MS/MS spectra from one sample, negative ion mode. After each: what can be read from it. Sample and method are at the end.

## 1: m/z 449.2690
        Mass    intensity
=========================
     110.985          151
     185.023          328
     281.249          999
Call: Fragment formulas: 281.249 C18H33O2-, 185.023 C4H10O6P-, 110.985 CH4O4P-. Ion C22H42O7P-, likely [M-H]- of C22H43O7P; structure open. RT = 9.4 min Collision energy 30.
Chance of each structure for C22H43O7P [M-H]-: CCCCCCCCC=CCCCCCCCC(=O)OCC(O)COP(=O)(O)OC: 47%; CCCCCCCCC=CCCCCCCCC(=O)OC(CO)COP(=O)(O)OC: 17%; (2-methoxy-3-phosphonooxypropyl) (Z)-octadec-9-enoate, CCCCCCCCC=CCCCCCCCC(=O)OCC(COP(=O)(O)O)OC: 4%; other: 32%

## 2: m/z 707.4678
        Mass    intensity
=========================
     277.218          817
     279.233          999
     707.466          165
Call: Assigned ions: 279.233 C18H31O2-, 277.218 C18H29O2-. Ion C40H68O8P-, likely [M-H]- of C40H69O8P; structure open. Likely class: Glycerophospholipids. RT = 9.4 min Collision energy 30.
Chance of each structure for C40H69O8P [M-H]-: CCCCCC=CCC=CCC=CCCCCC(=O)OCC(COP(=O)(O)OC)OC(=O)CCCCCCCC=CCC=CCCCCC (in silico): 16%; other: 84%

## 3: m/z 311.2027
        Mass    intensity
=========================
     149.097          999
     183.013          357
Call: Ion C21H27O2-, likely [M-H]- of C21H28O2; structure open. RT = 9.3 min Collision energy 30.
Chance of each structure for C21H28O2 [M-H]-: 2-[(3,5-diethyl-2-hydroxyphenyl)methyl]-4,6-diethylphenol, CCc1cc(CC)c(O)c(Cc2cc(CC)cc(CC)c2O)c1: 10%; Cc1cc(Cc2cc(C)c(C(C)C)cc2O)c(O)cc1C(C)C: 7%; 2-tert-butyl-6-[(3-tert-butyl-2-hydroxyphenyl)methyl]phenol, CC(C)(C)c1cccc(Cc2cccc(C(C)(C)C)c2O)c1O: 6%; 4-tert-butyl-2-[(5-tert-butyl-2-hydroxyphenyl)methyl]phenol, CC(C)(C)c1ccc(O)c(Cc2cc(C(C)(C)C)ccc2O)c1: 6%; other: 71%

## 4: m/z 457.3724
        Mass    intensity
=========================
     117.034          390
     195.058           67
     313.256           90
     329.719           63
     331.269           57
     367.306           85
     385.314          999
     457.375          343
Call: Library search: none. Formula candidates: C27H53O3S- (65% of fragment height). The spectrum may be mixed. RT = 9.2 min Collision energy 30.

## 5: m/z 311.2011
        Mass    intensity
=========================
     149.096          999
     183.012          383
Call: Composition C21H27O2-; not identified further. A better scan would help confirm this. RT = 9.3 min Collision energy 30.

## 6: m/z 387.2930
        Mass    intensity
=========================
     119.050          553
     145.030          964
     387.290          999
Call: Peaks explained: 145.030 C9H5O2-, 119.050 C8H7O-. Ion C25H39O3-, likely [M-H]- of C25H40O3; structure open. Likely class: Cinnamic acids and derivatives. RT = 9.4 min Collision energy 30.
Chance of each structure for C25H40O3 [M-H]-: Hexadecyl 3-(4-hydroxyphenyl)prop-2-enoate, CCCCCCCCCCCCCCCCOC(=O)C=Cc1ccc(O)cc1: 39%; other: 61%

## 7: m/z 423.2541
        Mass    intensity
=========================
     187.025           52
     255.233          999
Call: Tentative composition C20H40O7P-. A better scan would help confirm this. RT = 9.3 min Collision energy 30.
Chance of each structure for C20H41O7P [M-H]-: CCCCCCCCCCCCCCCC(=O)OCC(O)COP(=O)(O)OC: 26%; (2-methoxy-3-phosphonooxypropyl) hexadecanoate, CCCCCCCCCCCCCCCC(=O)OCC(COP(=O)(O)O)OC: 5%; (4-hexadecanoyloxy-4,4-dihydroxybutyl)phosphonic acid, CCCCCCCCCCCCCCCC(=O)OC(O)(O)CCCP(=O)(O)O: 4%; other: 65%

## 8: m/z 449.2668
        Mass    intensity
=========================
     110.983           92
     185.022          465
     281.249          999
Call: Main product ions: 281.249 C18H33O2-, 185.022 C4H10O6P-. Ion C22H42O7P-, likely [M-H]- of C22H43O7P; structure open. Likely class: Glycerophospholipids. RT = 9.3 min Collision energy 30.
Chance of each structure for C22H43O7P [M-H]-: CCCCCCCCC=CCCCCCCCC(=O)OCC(O)COP(=O)(O)OC: 47%; CCCCCCCCC=CCCCCCCCC(=O)OC(CO)COP(=O)(O)OC: 17%; (2-methoxy-3-phosphonooxypropyl) (Z)-octadec-9-enoate, CCCCCCCCC=CCCCCCCCC(=O)OCC(COP(=O)(O)O)OC: 4%; other: 32%

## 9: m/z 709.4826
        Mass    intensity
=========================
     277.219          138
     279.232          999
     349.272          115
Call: Ion C40H70O8P-, likely [M-H]- of C40H71O8P; structure open. RT = 9.3 min Collision energy 30.

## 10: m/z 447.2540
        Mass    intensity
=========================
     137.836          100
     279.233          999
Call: [M-H]- of C22H41O7P; a weak lead is CCCCCC=CCC=CCCCCCCCC(=O)OCC(O)COP(=O)(O)OC or something close to it. Likely class: Glycerophospholipids. A better scan would help confirm this. RT = 9.3 min Collision energy 30.
Chance of each structure for C22H41O7P [M-H]-: CCCCCC=CCC=CCCCCCCCC(=O)OCC(O)COP(=O)(O)OC: 51%; CCCCCC=CCC=CCCCCCCCC(=O)OC(CO)COP(=O)(O)OC (in silico): 5%; other: 44%

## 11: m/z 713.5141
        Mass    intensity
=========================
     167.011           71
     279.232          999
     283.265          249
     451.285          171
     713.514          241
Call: Likely CCCCCC=CCC=CCCCCCCCC(=O)OC(COC(=O)CCCCCCCCCCCCCCCCC)COP(=O)(O)OC or a close isomer (C40H75O8P, [M-H]-). Likely class: Glycerophospholipids. RT = 9.2 min Collision energy 30.
Chance of each structure for C40H75O8P [M-H]-: CCCCCC=CCC=CCCCCCCCC(=O)OC(COC(=O)CCCCCCCCCCCCCCCCC)COP(=O)(O)OC: 38%; CCCCC=CCC=CCCCCCCCC(=O)OC(COC(=O)CCCCCCCCCCCCCCCCCC)COP(=O)(O)OC: 4%; other: 58%

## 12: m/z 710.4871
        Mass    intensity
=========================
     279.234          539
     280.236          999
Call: Composition C40H70O8P-; not identified further. The selected precursor is its M+1 isotope peak. RT = 9.2 min Collision energy 30.

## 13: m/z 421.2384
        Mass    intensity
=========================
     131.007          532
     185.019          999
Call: Composition C20H38O7P-; not identified further. A better scan would help confirm this. Some main peaks are unassigned, so the spectrum may be mixed. RT = 9.3 min Collision energy 30.

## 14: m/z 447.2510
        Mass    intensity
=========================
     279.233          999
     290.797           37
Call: Tentative composition C22H40O7P-. May be an in-source fragment. RT = 9.3 min Collision energy 30.

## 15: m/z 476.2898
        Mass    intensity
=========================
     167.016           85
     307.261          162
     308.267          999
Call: Tentative composition C24H44O7P-. The selected precursor is its M+1 isotope peak. RT = 9.3 min Collision energy 30.

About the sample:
Species: Ipomoea batatas
Instrument: Shimadzu LCMS-9030
Sample metadata: extract: 80% methanol; material: leaves; strain: Blesbok; method: reversed-phase C18, negative mode, Shimadzu LCMS-9030 qTOF; number: 3; sample source: leaves Biological Replication
Study: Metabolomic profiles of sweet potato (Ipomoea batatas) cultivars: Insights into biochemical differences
